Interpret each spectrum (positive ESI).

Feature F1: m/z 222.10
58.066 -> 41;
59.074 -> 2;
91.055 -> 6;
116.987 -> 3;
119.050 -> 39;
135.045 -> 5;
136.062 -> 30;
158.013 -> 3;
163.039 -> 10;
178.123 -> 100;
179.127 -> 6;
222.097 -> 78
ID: Fragments with one fitting formula: 136.062 C5H6N5+, 91.055 C7H7+. Retention time: 7.7 min.

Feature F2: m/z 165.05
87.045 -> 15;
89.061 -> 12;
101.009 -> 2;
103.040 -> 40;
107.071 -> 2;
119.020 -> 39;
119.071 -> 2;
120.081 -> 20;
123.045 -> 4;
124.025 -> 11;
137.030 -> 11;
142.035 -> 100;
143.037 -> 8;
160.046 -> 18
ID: Likely magnesium adduct ion: MgC6H9N2O2+. Estimated probability 0.52. Retention time: 7.7 min.

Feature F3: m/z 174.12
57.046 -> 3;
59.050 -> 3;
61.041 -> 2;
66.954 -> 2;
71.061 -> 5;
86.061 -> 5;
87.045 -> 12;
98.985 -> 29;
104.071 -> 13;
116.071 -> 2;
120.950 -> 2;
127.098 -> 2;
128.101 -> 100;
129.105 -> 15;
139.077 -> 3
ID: Unknown. Retention time: 7.7 min.

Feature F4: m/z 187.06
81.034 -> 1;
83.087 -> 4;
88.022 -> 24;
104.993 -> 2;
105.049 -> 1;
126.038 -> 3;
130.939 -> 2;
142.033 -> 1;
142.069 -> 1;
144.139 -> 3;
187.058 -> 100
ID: Fragments with one fitting formula: 83.087 C6H11+. Retention time: 7.7 min.

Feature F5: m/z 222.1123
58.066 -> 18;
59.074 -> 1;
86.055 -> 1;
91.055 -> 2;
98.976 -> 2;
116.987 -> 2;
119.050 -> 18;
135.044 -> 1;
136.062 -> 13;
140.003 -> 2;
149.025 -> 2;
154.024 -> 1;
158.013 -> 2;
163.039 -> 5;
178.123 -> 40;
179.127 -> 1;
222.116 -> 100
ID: Fragments with one fitting formula: 136.062 C5H6N5+. Retention time: 7.8 min.

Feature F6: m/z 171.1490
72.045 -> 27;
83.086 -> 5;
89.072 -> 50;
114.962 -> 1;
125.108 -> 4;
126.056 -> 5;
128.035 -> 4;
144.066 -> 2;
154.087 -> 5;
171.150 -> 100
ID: Fragments with one fitting formula: 125.108 C7H13N2+, 89.072 C3H9N2O+, 83.086 C6H11+, 72.045 C3H6NO+. Retention time: 7.8 min.

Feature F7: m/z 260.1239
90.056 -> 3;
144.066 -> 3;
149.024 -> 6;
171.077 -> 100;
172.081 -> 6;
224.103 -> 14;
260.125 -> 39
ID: Fragments with one fitting formula: 171.077 C7H11N2O3+. Retention time: 7.8 min.

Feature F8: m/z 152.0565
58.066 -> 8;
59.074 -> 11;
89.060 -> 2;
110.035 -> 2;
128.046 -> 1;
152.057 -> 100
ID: Fragments with one fitting formula: 110.035 C4H4N3O+, 89.060 C4H9O2+. Retention time: 7.8 min.

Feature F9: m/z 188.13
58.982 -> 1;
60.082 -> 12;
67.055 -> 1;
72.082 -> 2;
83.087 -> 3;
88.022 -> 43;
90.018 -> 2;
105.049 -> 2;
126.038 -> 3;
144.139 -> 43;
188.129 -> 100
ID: Ion C9H19N2S+, likely [M+H]+ of C9H18N2S; structure open. What was isolated is the M+1 isotope of that ion. Estimated probability 0.79. Retention time: 7.8 min.

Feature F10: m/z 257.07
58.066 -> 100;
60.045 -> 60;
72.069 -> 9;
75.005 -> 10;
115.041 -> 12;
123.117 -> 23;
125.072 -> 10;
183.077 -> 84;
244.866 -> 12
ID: Fragments with one fitting formula: 125.072 C6H9N2O+. Retention time: 7.8 min.

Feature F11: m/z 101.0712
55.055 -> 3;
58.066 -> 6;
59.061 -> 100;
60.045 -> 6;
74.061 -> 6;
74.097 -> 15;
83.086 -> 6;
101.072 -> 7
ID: Fragments with one fitting formula: 74.061 C3H8NO+. Retention time: 7.8 min.

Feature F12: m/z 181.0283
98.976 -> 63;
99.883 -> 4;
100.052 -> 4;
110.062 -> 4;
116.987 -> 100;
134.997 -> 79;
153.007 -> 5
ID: Likely calcium adduct ion: CaC6H9N2O2+. Estimated probability 0.89. Retention time: 7.8 min.

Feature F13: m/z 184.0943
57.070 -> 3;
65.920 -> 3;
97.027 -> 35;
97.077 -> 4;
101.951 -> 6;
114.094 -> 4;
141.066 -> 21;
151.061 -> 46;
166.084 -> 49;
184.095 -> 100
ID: Fragments with one fitting formula: 141.066 C6H9N2O2+, 57.070 C4H9+. Retention time: 7.9 min.

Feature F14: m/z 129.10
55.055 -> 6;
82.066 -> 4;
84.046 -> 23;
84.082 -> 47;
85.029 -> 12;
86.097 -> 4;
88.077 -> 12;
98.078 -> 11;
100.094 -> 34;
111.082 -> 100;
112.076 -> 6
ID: No confident match or formula. Retention time: 7.9 min.

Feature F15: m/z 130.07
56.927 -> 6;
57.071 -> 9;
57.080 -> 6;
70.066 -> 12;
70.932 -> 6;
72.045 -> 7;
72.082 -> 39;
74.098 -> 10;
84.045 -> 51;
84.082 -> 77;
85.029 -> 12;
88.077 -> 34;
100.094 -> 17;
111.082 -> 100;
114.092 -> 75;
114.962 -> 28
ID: Fragments with one fitting formula: 84.082 C5H10N+, 72.082 C4H10N+, 57.071 C4H9+. Retention time: 7.9 min.

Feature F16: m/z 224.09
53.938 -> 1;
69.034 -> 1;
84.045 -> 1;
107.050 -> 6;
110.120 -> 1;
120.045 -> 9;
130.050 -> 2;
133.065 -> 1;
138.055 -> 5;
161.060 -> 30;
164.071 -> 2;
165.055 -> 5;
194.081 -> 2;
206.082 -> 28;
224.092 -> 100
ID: Fragments with one fitting formula: 130.050 C5H8NO3+. Retention time: 7.9 min.

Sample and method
Organism or sample type: Burkholderia_sp
MS platform: Q Exactive
Preparation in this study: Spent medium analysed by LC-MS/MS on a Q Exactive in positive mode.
Strain: URHA0054
Treatment: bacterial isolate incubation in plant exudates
Material: spent medium
Method: Q Exactive, positive mode, LC-MS/MS
Project: Avena isolates exudates uptake
Keywords: Avena, isolates, exudates, uptake
